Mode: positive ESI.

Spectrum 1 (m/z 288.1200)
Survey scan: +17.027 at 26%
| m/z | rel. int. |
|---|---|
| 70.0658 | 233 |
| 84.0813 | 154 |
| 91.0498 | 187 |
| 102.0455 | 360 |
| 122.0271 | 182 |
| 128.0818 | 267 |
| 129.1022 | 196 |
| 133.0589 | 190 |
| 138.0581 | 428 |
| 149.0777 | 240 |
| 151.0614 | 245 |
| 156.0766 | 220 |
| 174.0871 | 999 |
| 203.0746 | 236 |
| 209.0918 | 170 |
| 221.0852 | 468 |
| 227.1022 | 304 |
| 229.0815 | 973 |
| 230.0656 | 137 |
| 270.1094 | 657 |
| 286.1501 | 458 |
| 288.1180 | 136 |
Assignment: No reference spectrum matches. No formula scored well. Precursor loses H2O to 270.1094. Small ions: 174.0871 C6H12N3O3+, 156.0766 C6H10N3O2+, 151.0614 C6H7N4O+, 129.1022 C6H13N2O+, 128.0818 C5H10N3O+, 84.0813 C5H10N+, 70.0658 C4H8N+. Possible markers: 84.0813 (lysine or pipecolate immonium), 70.0658 (proline immonium). tR 633 s. CE 30.

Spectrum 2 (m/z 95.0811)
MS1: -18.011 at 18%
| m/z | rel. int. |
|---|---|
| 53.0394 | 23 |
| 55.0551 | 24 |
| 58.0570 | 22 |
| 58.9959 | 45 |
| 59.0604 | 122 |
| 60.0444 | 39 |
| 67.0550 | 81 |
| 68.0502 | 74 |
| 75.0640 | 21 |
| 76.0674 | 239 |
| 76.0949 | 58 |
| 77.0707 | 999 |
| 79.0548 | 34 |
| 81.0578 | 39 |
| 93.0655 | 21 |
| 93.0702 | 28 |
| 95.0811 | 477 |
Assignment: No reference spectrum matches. No formula scored well. Precursor loses H2O to 77.0707, 2 H2O to 59.0604. Small ions: 77.0707 C2H9N2O+. tR 633 s. CE 30.

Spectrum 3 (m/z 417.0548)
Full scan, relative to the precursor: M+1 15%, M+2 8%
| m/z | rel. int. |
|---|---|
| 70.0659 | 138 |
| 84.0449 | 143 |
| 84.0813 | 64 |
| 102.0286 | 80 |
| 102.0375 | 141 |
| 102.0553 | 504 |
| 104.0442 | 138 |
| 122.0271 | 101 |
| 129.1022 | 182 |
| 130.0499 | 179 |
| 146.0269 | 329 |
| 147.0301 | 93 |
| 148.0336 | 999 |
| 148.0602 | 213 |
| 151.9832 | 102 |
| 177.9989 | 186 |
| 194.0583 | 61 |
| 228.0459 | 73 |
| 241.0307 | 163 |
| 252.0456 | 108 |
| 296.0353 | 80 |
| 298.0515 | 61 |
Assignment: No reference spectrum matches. No formula scored well. Small ions: 130.0499 C5H8NO3+, 129.1022 C6H13N2O+, 102.0553 C4H8NO2+, 84.0813 C5H10N+, 84.0449 C4H6NO+. tR 633 s. CE 30.

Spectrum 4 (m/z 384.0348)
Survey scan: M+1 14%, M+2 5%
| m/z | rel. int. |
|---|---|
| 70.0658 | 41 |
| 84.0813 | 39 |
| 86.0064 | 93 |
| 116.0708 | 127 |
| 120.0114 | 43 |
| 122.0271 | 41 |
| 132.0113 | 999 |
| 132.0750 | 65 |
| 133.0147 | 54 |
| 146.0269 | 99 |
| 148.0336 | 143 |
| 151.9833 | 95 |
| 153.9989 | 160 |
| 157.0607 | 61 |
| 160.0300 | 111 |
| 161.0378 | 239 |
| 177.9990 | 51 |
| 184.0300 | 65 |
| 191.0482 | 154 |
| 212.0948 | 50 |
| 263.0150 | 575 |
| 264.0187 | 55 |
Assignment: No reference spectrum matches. No formula scored well. Small ions: 157.0607 C6H9N2O3+, 116.0708 C5H10NO2+. tR 634 s. CE 30.

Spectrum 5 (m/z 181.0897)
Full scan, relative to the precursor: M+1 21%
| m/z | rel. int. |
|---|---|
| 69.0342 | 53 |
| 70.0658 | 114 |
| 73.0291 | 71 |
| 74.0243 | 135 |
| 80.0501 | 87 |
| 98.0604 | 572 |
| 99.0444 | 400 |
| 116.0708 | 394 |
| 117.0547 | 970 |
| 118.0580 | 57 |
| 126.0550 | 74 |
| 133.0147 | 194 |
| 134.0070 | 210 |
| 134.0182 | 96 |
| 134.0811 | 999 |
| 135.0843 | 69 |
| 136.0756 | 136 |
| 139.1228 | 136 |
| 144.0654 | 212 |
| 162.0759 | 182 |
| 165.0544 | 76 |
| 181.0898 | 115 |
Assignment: C6H14NO5+; most likely C6H13NO5 as [M+H]+. No structure assigned. Class: Carboxylic acids and derivatives. What was isolated is the M+1 isotope of that ion. Confidence 0.93. tR 634 s. CE 30.

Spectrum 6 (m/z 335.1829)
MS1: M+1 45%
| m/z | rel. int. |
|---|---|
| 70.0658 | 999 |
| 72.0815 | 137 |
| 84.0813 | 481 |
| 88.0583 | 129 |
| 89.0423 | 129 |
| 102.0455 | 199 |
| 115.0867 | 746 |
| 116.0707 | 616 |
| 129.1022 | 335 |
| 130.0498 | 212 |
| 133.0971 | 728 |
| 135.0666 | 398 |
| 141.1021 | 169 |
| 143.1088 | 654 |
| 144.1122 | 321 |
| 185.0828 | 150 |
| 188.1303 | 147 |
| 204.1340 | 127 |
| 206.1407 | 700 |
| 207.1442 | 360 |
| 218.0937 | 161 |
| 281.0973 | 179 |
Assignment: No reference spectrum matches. No formula scored well. Precursor loses C5H7NO3 to 206.1407. Small ions: 141.1021 C7H13N2O+, 135.0666 C6H7N4+, 133.0971 C5H13N2O2+, 130.0498 C5H8NO3+, 129.1022 C6H13N2O+, 116.0707 C5H10NO2+, 115.0867 C5H11N2O+, 84.0813 C5H10N+, 72.0815 C4H10N+, 70.0658 C4H8N+. Possible markers: 84.0813 (lysine or pipecolate immonium), 70.0658 (proline immonium). tR 635 s. CE 30.

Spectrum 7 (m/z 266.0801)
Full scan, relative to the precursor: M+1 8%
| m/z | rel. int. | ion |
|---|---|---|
| 70.0659 | 554 | C4H8N+ |
| 84.0813 | 228 | C5H10N+ |
| 88.0398 | 175 | C3H6NO2+ |
| 89.0981 | 93 |  |
| 105.0008 | 121 | C3H5O2S+ |
| 112.0871 | 143 | C5H10N3+ |
| 115.0867 | 152 | C5H11N2O+ |
| 116.0707 | 281 | C5H10NO2+ |
| 120.0115 | 711 | C3H6NO2S+ |
| 122.0271 | 431 | C3H8NO2S+ |
| 127.0389 | 174 | C6H7O3+ |
| 130.0862 | 126 | C6H12NO2+ |
| 145.0606 | 223 | C5H9N2O3+ |
| 146.0269 | 589 | C5H8NO2S+ |
| 147.0221 | 492 | C4H7N2O2S+ |
| 167.0814 | 126 | C8H11N2O2+ (H5NO3S lost) |
| 177.0327 | 999 | C5H9N2O3S+ (C3H7NO2 lost) |
| 191.0482 | 94 | C6H11N2O3S+ (C2H5NO2 lost) |
| 203.0482 | 218 | C7H11N2O3S+ (CH5NO2 lost) |
| 209.0588 | 415 | C6H13N2O4S+ (C2H3NO lost) |
| 218.0479 | 109 |  |
| 266.0801 | 114 | C8H16N3O5S+ precursor |
Assignment: Ion formula probably C8H16N3O5S+. Class: Carboxylic acids and derivatives. Confidence 0.72. tR 635 s. CE 30.
Possible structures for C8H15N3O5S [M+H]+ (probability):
2-Amino-3-(Cystein-S-Yl)-Isoxazolidin-5-Yl-Acetic Acid, NC(CSC1CC(C(N)C(=O)O)ON1)C(=O)O (29%)
NC(CSCC(N)C(=O)NCC(=O)O)C(=O)O (in silico) (6%)
Gly-Ser-Cys, NCC(=O)NC(CO)C(=O)NC(CS)C(=O)O (6%)
none of these (59%)

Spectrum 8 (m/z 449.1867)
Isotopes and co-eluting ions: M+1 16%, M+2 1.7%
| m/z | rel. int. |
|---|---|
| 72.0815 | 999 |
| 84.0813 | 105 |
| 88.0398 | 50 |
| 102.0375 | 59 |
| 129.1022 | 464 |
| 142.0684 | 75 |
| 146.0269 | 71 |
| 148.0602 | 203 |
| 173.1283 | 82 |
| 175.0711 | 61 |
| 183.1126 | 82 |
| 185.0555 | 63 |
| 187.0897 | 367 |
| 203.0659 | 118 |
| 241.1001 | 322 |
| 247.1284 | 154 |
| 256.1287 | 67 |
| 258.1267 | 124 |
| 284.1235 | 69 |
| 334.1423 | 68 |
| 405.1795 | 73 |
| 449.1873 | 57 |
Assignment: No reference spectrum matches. No formula scored well. Small ions: 129.1022 C6H13N2O+, 84.0813 C5H10N+, 72.0815 C4H10N+. tR 636 s. CE 30.

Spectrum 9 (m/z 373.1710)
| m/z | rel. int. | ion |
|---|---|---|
| 70.0658 | 183 | C4H8N+ |
| 72.0725 | 140 |  |
| 84.0813 | 251 | C5H10N+ |
| 102.0375 | 150 |  |
| 104.0442 | 349 |  |
| 122.0271 | 142 |  |
| 129.1022 | 538 | C6H13N2O+ |
| 139.0865 | 107 | C7H11N2O+ |
| 147.1127 | 154 | C6H15N2O2+ |
| 148.0425 | 381 |  |
| 150.0493 | 999 |  |
| 167.0813 | 193 | C8H11N2O2+ |
| 208.0368 | 294 | C10H8O5+• |
| 209.0918 | 653 | C10H13N2O3+ |
| 226.1183 | 610 | C10H16N3O3+ |
| 234.0613 | 138 | C8H12NO7+ |
| 235.0644 | 150 |  |
| 236.0771 | 111 | C8H14NO7+ |
| 237.0801 | 120 |  |
| 244.1288 | 152 | C10H18N3O4+ |
| 254.0877 | 115 |  |
| 373.1715 | 341 | C15H25N4O7+ precursor |
Assignment: Ion formula probably C15H25N4O7+. Another ion of the same compound would help confirm this. Confidence 0.68. The spectrum may be mixed. tR 636 s. CE 30.

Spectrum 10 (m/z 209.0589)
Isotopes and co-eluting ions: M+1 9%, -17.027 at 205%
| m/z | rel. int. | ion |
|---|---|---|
| 70.0658 | 252 | C4H8N+ |
| 73.0291 | 45 | C3H5O2+ |
| 74.0066 | 41 | C2H4NS+ |
| 84.0449 | 84 | C4H6NO+ |
| 84.0813 | 44 | C5H10N+ |
| 85.0653 | 44 | C5H9O+ |
| 88.0398 | 44 | C3H6NO2+ |
| 100.0219 | 110 | C4H6NS+ |
| 116.0166 | 67 | C4H6NOS+ (C2H7NO3 lost) |
| 116.0707 | 323 | C5H10NO2+ (CH3NO2S lost) |
| 120.0115 | 999 | C3H6NO2S+ (C3H7NO2 lost) |
| 120.9955 | 47 | C3H5O3S+ (C3H8N2O lost) |
| 121.0875 | 40 |  |
| 132.0113 | 94 | C4H6NO2S+ (C2H7NO2 lost) |
| 139.1228 | 103 |  |
| 144.0112 | 305 | C5H6NO2S+ (CH7NO2 lost) |
| 146.0269 | 163 | C5H8NO2S+ (CH5NO2 lost) |
| 162.0217 | 141 | C5H8NO3S+ (CH5NO lost) |
| 172.0060 | 41 |  |
| 190.0166 | 218 |  |
| 193.0163 | 72 |  |
| 209.0588 | 74 | C6H13N2O4S+ precursor |
Assignment: [M+H]+ of C6H12N2O4S; a weak lead is Lanthionine, NC(CSCC(N)C(=O)O)C(=O)O or something close to it. Class: Carboxylic acids and derivatives. Confidence 0.52. tR 637 s. CE 30.
Possible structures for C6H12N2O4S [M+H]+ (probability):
Lanthionine, NC(CSCC(N)C(=O)O)C(=O)O (30%)
none of these (70%)

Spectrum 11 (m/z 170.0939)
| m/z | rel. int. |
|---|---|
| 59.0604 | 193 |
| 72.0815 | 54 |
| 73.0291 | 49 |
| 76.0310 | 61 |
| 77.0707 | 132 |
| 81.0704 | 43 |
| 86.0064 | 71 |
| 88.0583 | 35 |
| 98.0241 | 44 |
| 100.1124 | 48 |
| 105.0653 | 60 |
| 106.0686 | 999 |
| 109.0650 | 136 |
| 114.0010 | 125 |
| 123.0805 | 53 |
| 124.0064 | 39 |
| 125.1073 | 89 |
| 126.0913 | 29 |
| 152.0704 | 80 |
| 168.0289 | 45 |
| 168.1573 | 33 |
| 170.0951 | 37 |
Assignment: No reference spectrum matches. No formula scored well. Small ions: 123.0805 C8H11O+, 109.0650 C7H9O+, 77.0707 C2H9N2O+, 72.0815 C4H10N+, 59.0604 C2H7N2+. tR 639 s. CE 30.

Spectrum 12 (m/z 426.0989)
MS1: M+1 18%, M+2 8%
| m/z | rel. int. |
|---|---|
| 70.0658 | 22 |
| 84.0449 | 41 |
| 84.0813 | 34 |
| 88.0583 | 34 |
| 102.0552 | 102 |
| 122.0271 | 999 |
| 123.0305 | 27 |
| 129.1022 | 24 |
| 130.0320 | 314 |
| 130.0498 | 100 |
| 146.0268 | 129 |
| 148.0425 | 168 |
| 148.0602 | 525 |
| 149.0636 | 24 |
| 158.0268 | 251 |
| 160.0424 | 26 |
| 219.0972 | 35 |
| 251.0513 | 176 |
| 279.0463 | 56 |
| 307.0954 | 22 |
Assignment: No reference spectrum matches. Tentative formulas, best first: C14H24N3O8S2+ (score 0.75, explains 95%). If right, neutral C14H23N3O8S2, [M+H]+. Under C14H24N3O8S2+: peaks explained: 279.0463 C9H15N2O4S2+, 158.0268 C6H8NO2S+, 148.0602 C5H10NO4+, 148.0425 C5H10NO2S+, 146.0268 C5H8NO2S+, 130.0498 C5H8NO3+, 130.0320 C5H8NOS+, 122.0271 C3H8NO2S+, 102.0552 C4H8NO2+, 84.0449 C4H6NO+. tR 640 s. CE 30.

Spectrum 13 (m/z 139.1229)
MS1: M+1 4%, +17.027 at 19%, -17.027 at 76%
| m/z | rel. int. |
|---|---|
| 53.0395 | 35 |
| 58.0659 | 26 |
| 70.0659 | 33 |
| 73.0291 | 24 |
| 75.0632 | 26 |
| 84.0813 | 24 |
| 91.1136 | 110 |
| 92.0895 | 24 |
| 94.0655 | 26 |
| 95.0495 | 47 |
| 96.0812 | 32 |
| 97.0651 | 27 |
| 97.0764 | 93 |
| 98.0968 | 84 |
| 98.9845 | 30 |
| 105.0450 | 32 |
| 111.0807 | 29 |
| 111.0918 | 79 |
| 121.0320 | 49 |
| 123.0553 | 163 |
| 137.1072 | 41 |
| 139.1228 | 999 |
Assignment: Ion formula probably C8H15N2+. tR 642 s. CE 30.

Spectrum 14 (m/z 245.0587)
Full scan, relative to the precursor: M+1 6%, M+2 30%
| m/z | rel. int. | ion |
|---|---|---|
| 70.0658 | 58 | C4H8N+ |
| 74.0243 | 39 |  |
| 84.0813 | 31 |  |
| 100.0218 | 67 | C4H6NS+ |
| 105.0007 | 34 |  |
| 120.0114 | 87 | C3H6NO2S+ |
| 122.0072 | 51 |  |
| 122.0271 | 41 | C3H8NO2S+ |
| 124.0228 | 28 |  |
| 146.0268 | 999 | C5H8NO2S+ (C4H5NO2 lost) |
| 147.0303 | 53 |  |
| 153.9790 | 105 |  |
| 185.0918 | 50 | C8H13N2O3+ (COS lost) |
| 201.0323 | 37 |  |
| 217.0638 | 84 | C8H13N2O3S+ (CO lost) |
Assignment: Ion formula probably C9H13N2O4S+. Confidence 0.86. tR 643 s. CE 30.

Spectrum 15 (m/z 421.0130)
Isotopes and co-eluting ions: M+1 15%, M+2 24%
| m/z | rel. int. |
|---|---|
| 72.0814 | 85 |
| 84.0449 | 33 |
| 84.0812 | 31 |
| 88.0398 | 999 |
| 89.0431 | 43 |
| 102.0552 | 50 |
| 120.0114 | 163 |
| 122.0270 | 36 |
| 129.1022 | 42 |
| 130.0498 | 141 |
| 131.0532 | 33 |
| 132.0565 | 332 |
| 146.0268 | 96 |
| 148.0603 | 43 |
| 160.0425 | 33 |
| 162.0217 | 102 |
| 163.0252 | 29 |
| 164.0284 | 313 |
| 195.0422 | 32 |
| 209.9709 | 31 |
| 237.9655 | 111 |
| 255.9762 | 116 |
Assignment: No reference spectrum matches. Tentative formulas, best first: C12H15N4O7P2S+ (score 0.20, explains 97%). Small ions: 130.0498 C5H8NO3+, 102.0552 C4H8NO2+, 88.0398 C3H6NO2+, 72.0814 C4H10N+. tR 643 s. CE 30.

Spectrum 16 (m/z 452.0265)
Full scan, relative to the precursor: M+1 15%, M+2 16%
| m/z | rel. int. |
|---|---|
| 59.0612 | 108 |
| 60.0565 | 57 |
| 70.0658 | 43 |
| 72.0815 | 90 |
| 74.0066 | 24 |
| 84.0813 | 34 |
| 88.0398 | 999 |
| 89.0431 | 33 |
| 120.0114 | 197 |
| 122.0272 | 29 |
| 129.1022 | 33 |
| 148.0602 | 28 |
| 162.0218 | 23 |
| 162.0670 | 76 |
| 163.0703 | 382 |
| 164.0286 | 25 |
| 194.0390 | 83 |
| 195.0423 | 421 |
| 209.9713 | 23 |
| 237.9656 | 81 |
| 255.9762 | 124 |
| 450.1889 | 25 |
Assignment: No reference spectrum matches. No formula scored well. Small ions: 88.0398 C3H6NO2+, 72.0815 C4H10N+. tR 644 s. CE 30.

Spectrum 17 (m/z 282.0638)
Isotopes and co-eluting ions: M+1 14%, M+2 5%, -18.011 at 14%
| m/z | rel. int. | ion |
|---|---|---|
| 70.0658 | 137 | C4H8N+ |
| 73.0291 | 155 | C3H5O2+ |
| 74.0792 | 117 |  |
| 84.0813 | 163 | C5H10N+ |
| 88.0398 | 91 | C3H6NO2+ |
| 89.0238 | 135 | C3H5O3+ |
| 97.0287 | 110 | C5H5O2+ |
| 113.0234 | 156 | C5H5O3+ |
| 120.0113 | 159 | C3H6NO2S+ |
| 121.0875 | 95 |  |
| 122.0271 | 999 | C3H8NO2S+ |
| 143.0337 | 355 | C6H7O4+ |
| 146.0267 | 231 | C5H8NO2S+ |
| 148.0335 | 96 |  |
| 150.0492 | 120 |  |
| 161.0442 | 171 | C6H9O5+ |
| 163.0057 | 116 | C5H7O4S+ |
| 185.0919 | 277 |  |
| 193.0165 | 158 | C6H9O5S+ (C3H7NO2 lost) |
| 236.0581 | 231 | C8H14NO5S+ (CH2O2 lost) |
| 265.0752 | 91 |  |
| 280.1871 | 193 |  |
Assignment: Ion formula probably C9H16NO7S+. Confidence 0.60. tR 648 s. CE 30.

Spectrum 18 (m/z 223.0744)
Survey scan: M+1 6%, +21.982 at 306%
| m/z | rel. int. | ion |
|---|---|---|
| 56.0503 | 66 | C3H6N+ |
| 58.0660 | 54 | C3H8N+ |
| 60.0452 | 30 |  |
| 73.0291 | 28 |  |
| 74.0065 | 54 | C2H4NS+ |
| 88.0220 | 180 | C3H6NS+ |
| 88.0397 | 60 | C3H6NO2+ |
| 90.9675 | 76 |  |
| 93.0703 | 33 |  |
| 120.0114 | 160 | C3H6NO2S+ |
| 121.0650 | 29 |  |
| 134.0269 | 999 | C4H8NO2S+ (C3H7NO2 lost) |
| 134.9568 | 41 |  |
| 135.0303 | 51 |  |
| 160.9723 | 25 |  |
| 165.0545 | 143 |  |
| 175.9832 | 32 |  |
| 177.9988 | 53 |  |
| 188.9671 | 26 |  |
| 203.9782 | 36 |  |
| 206.9777 | 26 |  |
| 223.0742 | 70 | C7H15N2O4S+ precursor |
Assignment: [M+H]+ of C7H14N2O4S, probably Cystathionine, NC(CCSCC(N)C(=O)O)C(=O)O. Confidence 0.75. tR 650 s. CE 30.
Possible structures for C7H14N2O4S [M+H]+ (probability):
Cystathionine, NC(CCSCC(N)C(=O)O)C(=O)O (75%)
none of these (25%)

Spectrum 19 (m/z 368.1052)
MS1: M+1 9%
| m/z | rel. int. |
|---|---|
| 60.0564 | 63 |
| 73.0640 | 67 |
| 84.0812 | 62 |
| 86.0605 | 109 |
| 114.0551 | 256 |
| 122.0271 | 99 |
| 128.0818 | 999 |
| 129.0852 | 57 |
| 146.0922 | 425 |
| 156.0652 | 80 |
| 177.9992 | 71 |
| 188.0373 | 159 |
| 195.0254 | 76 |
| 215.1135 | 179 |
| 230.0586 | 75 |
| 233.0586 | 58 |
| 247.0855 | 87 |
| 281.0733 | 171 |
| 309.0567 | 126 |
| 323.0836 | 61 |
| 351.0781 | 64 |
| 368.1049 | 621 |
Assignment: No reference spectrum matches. Tentative formulas, best first: C11H22N5O5S2+ (score 0.10, explains 100%). Small ions: 146.0922 C5H12N3O2+, 128.0818 C5H10N3O+, 114.0551 C5H8NO2+, 86.0605 C4H8NO+, 84.0812 C5H10N+. tR 652 s. CE 30.

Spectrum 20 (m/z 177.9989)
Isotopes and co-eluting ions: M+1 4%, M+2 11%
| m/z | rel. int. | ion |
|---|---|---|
| 78.9676 | 65 | CH3S2+ (C4H5NO2 lost) |
| 86.0064 | 249 | C3H4NS+ (C2H4O2S lost) |
| 86.9904 | 64 | C3H3OS+ (C2H5NOS lost) |
| 87.0097 | 104 |  |
| 105.0007 | 140 | C3H5O2S+ (C2H3NS lost) |
| 113.0472 | 94 |  |
| 114.0009 | 307 | C4H4NOS+ (CH4OS lost) |
| 114.0373 | 56 | C5H8NS+ (O2S lost) |
| 129.9957 | 61 | C4H4NO2S+ (CH4S lost) |
| 131.0266 | 70 |  |
| 131.9936 | 796 | C4H6NS2+ (CH2O2 lost) |
| 132.0112 | 999 | C4H6NO2S+ (CH2S lost) |
| 133.0146 | 181 |  |
| 133.0421 | 73 |  |
| 145.0190 | 337 |  |
| 158.0815 | 82 |  |
| 160.0061 | 434 |  |
| 160.0423 | 61 |  |
| 160.0971 | 162 |  |
| 176.0477 | 64 |  |
| 176.0920 | 44 |  |
| 177.9988 | 568 | C5H8NO2S2+ precursor |
Assignment: Ion formula probably C5H8NO2S2+. Confidence 0.79. tR 653 s. CE 30.

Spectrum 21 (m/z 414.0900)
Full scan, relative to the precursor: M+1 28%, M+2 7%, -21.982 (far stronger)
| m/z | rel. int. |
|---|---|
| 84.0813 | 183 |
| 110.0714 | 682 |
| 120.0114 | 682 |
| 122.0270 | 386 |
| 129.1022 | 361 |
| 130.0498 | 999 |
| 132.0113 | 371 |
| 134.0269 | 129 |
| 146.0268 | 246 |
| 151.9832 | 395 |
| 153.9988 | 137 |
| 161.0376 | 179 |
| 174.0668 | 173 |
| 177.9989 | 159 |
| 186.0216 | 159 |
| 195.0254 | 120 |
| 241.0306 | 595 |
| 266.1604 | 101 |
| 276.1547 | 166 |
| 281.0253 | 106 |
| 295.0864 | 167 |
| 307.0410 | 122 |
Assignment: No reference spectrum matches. No formula scored well. Small ions: 130.0498 C5H8NO3+, 129.1022 C6H13N2O+, 110.0714 C5H8N3+, 84.0813 C5H10N+. Possible markers: 110.0714 (histidine immonium), 84.0813 (lysine or pipecolate immonium). tR 653 s. CE 30.

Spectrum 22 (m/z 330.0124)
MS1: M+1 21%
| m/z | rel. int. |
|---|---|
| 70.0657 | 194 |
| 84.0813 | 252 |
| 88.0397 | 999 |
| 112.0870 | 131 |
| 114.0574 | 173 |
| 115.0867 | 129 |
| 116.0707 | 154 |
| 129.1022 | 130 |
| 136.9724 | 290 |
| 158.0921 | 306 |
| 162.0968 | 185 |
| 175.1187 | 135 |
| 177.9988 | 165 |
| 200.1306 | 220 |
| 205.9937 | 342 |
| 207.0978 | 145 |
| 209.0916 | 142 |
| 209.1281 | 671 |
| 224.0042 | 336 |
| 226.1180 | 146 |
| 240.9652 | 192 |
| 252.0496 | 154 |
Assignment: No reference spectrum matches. No formula scored well. Small ions: 129.1022 C6H13N2O+, 116.0707 C5H10NO2+, 115.0867 C5H11N2O+, 112.0870 C5H10N3+, 88.0397 C3H6NO2+, 84.0813 C5H10N+, 70.0657 C4H8N+. Possible markers: 84.0813 (lysine or pipecolate immonium), 70.0657 (proline immonium). tR 655 s. CE 30.

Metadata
Sample origin: Mus musculus gut microbiota
MS platform: Thermo Q Exactive Orbitrap
This injection: method: HILIC positive mode; material: culture medium of fecal microbiota; treatment: 13C-inulin; time: 24 h; dose: 4 g/L; chromatography: HILIC; SeQuant ZIC-HILIC (150 x 2.1mm, 5um)
Study: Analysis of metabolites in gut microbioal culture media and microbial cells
